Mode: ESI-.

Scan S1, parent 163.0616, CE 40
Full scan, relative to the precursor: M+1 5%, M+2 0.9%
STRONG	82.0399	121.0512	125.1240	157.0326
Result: The ion is C7H7N4O-. This scan alone may not settle the call. Eluted at 101 s.

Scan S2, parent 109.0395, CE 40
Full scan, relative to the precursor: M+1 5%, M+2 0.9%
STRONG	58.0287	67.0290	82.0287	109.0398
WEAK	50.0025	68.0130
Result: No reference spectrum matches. Formula: undetermined. Mass differences fit HCN to 82.0287, C2H2O to 67.0290. Eluted at 91 s.

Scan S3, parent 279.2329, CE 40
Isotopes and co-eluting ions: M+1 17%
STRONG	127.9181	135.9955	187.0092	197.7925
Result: Ion formula probably C18H31O2-. Some main peaks are unassigned, so the spectrum may be mixed. Eluted at 163 s.

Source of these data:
Instrument: Thermo Q Exactive Orbitrap
Study design: Cell culture medium (DMEM with 10% fetal bovine serum) was treated with or without hydrogen peroxide to find catabolic products of tryptophan. The metabolomes of treated and untreated medium were compared by untargeted LC-MS.
Run type: medium control
Material: DMEM with 10% fetal bovine serum
Sample: group: VEH; chromatography: HILIC; SeQuant ZIC-pHILIC 5um polymer, 150x2.1mm
Study: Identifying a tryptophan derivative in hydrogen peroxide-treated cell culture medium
